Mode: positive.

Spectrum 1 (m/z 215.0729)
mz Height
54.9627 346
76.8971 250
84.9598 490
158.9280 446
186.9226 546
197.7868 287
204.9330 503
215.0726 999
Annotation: Reads as inorganic or metal-containing ion. Estimated probability 0.80. The spectrum may be mixed. Retention 25.7 min. CE 23.

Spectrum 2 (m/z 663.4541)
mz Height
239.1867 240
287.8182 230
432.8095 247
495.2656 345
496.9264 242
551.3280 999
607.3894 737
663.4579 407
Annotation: [M+H]+ of C42H63O4P; a weak lead is Tris(2,4-di-tert-butylphenyl)phosphate, CC(C)(C)c1ccc(OP(=O)(Oc2ccc(C(C)(C)C)cc2C(C)(C)C)Oc2ccc(C(C)(C)C)cc2C(C)(C)C)c(C(C)(C)C)c1 or something close to it. Likely class: Organic phosphoric acids and derivatives. Estimated probability 0.62. Retention 26.5 min. CE 23.
Candidates for C42H63O4P [M+H]+, with the chance of each: Tris(2,4-di-tert-butylphenyl)phosphate, CC(C)(C)c1ccc(OP(=O)(Oc2ccc(C(C)(C)C)cc2C(C)(C)C)Oc2ccc(C(C)(C)C)cc2C(C)(C)C)c(C(C)(C)C)c1: 0.15; tris(3,4-ditert-butylphenyl) phosphate, CC(C)(C)c1ccc(OP(=O)(Oc2ccc(C(C)(C)C)c(C(C)(C)C)c2)Oc2ccc(C(C)(C)C)c(C(C)(C)C)c2)cc1C(C)(C)C: 0.06; tris(3,5-ditert-butylphenyl) phosphate, CC(C)(C)c1cc(OP(=O)(Oc2cc(C(C)(C)C)cc(C(C)(C)C)c2)Oc2cc(C(C)(C)C)cc(C(C)(C)C)c2)cc(C(C)(C)C)c1: 0.05; tris(2,6-ditert-butylphenyl) phosphate, CC(C)(C)c1cccc(C(C)(C)C)c1OP(=O)(Oc1c(C(C)(C)C)cccc1C(C)(C)C)Oc1c(C(C)(C)C)cccc1C(C)(C)C: 0.05; tris(2,5-ditert-butylphenyl) phosphate, CC(C)(C)c1ccc(C(C)(C)C)c(OP(=O)(Oc2cc(C(C)(C)C)ccc2C(C)(C)C)Oc2cc(C(C)(C)C)ccc2C(C)(C)C)c1: 0.04; none of these: 0.65

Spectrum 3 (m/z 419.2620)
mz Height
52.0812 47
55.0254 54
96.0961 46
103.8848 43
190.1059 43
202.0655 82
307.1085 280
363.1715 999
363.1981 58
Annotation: Ion formula probably C24H36NO5+. The selected precursor is its M+1 isotope peak. The spectrum may be mixed. Retention 26.8 min. CE 23.

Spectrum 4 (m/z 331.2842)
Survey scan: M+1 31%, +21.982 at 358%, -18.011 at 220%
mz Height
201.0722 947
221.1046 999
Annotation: Ion formula probably C19H39O4+. Another ion of the same compound would help confirm this. Retention 27.0 min. CE 23.

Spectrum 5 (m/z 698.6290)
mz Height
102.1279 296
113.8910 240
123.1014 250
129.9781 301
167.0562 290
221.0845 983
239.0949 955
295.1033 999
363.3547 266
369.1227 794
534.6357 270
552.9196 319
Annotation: No confident formula. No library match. Retention 27.1 min. CE 23.

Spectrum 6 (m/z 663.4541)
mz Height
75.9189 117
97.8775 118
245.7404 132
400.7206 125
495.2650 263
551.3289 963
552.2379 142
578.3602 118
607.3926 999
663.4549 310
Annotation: [M+H]+ of C42H63O4P, probably Tris(2,4-di-tert-butylphenyl)phosphate, CC(C)(C)c1ccc(OP(=O)(Oc2ccc(C(C)(C)C)cc2C(C)(C)C)Oc2ccc(C(C)(C)C)cc2C(C)(C)C)c(C(C)(C)C)c1. Retention 27.1 min. CE 23.

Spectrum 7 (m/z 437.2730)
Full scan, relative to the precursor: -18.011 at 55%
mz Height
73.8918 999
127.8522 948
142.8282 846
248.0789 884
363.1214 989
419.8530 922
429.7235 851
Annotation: Ion formula probably C24H38NO6+. The selected precursor is its M+1 isotope peak. Retention 27.6 min. CE 23.

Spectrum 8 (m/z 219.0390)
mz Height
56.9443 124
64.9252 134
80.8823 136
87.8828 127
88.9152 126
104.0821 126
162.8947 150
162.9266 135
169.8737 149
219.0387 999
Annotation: Reads as inorganic or metal-containing ion. Estimated probability 0.65. The spectrum may be mixed. Retention 28.2 min. CE 23.

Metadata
Organism: Homo sapiens
Mass spectrometer: Thermo Orbitrap Exploris 240
Strain: HFF-hTERT fibroblasts
Material: cultured fibroblast cells
Time: 72 hours post infection
Treatment: HCMV infection (TB40/E-GFP)
Sample: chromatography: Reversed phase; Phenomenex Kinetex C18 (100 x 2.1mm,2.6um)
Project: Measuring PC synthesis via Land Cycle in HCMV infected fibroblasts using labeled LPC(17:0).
